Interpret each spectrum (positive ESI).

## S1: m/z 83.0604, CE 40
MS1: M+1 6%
1. 83.0605   1000 "C4H7N2+ precursor"
2. 74.0966   235
3. 62.6153   159
4. 56.0498   679 "C3H6N+"
Likely formula C4H6N2 ([M+H]+, ion C4H7N2+). RT 9.2 min.
Ranked candidates for C4H6N2 [M+H]+: Fomepizole, Cc1cn[nH]c1 (21%) | 4-methylimidazole, Cc1cnc[nH]1 (7%) | none of these (72%)

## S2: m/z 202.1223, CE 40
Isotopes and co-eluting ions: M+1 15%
1. 202.1227   633 "C13H16NO+ precursor"
2. 175.0954   35
3. 174.0912   1000 "C11H12NO+"
4. 163.8702   30
5. 145.0887   35
6. 84.9597   57
7. 72.9372   37
8. 55.9348   34
Ion formula probably C13H16NO+. This spectrum alone may not be enough to confirm it. RT 9.1 min.
Ranked candidates for C13H15NO [M+H]+: 6-ethoxy-2,4-dimethylquinoline, CCOc1ccc2nc(C)cc(C)c2c1 (19%) | none of these (81%)

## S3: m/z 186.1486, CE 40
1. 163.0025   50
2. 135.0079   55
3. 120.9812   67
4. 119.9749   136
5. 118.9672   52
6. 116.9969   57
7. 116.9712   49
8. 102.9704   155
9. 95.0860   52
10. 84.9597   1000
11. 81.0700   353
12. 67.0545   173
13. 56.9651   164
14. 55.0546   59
The ion is C10H20NO2+. Much of the strong signal is not assigned to this ion. The spectrum may be mixed. RT 9.2 min.

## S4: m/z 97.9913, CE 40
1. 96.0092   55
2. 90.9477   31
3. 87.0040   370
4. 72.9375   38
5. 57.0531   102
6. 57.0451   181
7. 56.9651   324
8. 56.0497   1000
Unknown. The spectrum may be mixed. RT 9.0 min.

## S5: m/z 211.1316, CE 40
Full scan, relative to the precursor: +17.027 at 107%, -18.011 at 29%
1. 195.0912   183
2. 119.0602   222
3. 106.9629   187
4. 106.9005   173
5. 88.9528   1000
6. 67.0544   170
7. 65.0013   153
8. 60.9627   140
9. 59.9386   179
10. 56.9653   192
Unknown. RT 8.8 min.

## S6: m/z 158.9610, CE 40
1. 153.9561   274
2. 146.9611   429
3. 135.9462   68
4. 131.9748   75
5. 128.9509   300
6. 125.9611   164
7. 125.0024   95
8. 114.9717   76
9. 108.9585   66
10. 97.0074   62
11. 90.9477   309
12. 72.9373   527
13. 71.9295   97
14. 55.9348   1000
Reads as inorganic or metal-containing ion. RT 9.0 min.

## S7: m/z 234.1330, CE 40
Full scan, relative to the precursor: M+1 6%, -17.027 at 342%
1. 217.1065   1000 "C10H17O5+"
2. 188.9239   224
3. 175.0749   167
4. 173.0815   604 "C8H13O4+"
5. 155.0708   830 "C8H11O3+"
6. 111.0439   350 "C6H7O2+"
7. 101.0600   188 "C5H9O2+"
8. 84.9594   181
9. 55.0547   179 "C4H7+"
Likely Lactone G (AA-DEG), O=C1CCCCC(=O)OCCOCCO1 (C10H16O5, [M+NH4]+). RT 8.9 min.
Ranked candidates for C10H16O5 [M+NH4]+: Lactone G (AA-DEG), O=C1CCCCC(=O)OCCOCCO1 (83%) | none of these (17%)

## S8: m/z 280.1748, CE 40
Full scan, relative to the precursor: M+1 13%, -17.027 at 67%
1. 113.0595   1000 "C6H9O2+"
2. 69.0336   127 "C4H5O+"
The ion is C12H26NO6+. RT 9.0 min.
Ranked candidates for C12H22O6 [M+NH4]+: C=C(C)C(=O)OCCOCCOCCOCCO (12%) | C=C(C)C(=O)OCCOCCOCCOCOC (3%) | none of these (85%)

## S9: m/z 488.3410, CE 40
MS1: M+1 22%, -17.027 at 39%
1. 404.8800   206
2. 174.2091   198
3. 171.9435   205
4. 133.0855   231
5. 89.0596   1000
Unknown. RT 9.0 min.

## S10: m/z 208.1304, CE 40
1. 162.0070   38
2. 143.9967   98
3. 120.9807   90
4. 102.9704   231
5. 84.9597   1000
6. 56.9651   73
The ion is C10H19NNaO2+. This ion alone may not settle the call. Much of the strong signal is not assigned to this ion. The spectrum may be mixed. RT 9.2 min.

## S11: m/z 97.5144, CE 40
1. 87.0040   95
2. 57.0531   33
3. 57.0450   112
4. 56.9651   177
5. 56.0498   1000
Unassigned. The spectrum may be mixed. RT 9.3 min.

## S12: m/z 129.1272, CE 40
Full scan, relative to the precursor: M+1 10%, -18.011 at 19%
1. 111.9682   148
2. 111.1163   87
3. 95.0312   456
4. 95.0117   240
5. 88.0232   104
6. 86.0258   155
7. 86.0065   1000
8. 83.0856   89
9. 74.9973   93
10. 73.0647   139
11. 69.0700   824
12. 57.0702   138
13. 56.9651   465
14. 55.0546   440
Likely formula C8H16O ([M+H]+, ion C8H17O+). Much of the strong signal is not assigned to this ion. RT 9.0 min.

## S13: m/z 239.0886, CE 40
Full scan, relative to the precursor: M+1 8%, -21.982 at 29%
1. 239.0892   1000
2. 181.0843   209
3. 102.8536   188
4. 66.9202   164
Ion formula probably C10H16NaO5+. This ion alone may not settle the call. RT 8.9 min.

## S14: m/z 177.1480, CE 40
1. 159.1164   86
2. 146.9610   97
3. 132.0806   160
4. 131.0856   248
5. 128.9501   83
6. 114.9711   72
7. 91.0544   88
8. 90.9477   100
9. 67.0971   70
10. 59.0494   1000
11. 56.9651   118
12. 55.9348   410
No annotation. The spectrum may be mixed. RT 9.2 min.

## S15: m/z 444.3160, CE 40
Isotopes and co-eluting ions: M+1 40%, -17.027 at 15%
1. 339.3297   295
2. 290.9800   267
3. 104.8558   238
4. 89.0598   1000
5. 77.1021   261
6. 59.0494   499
Unassigned. RT 8.9 min.

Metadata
Species: Canis lupus familiaris
Acquired on: Thermo Q Exactive Orbitrap
Material: serum
Run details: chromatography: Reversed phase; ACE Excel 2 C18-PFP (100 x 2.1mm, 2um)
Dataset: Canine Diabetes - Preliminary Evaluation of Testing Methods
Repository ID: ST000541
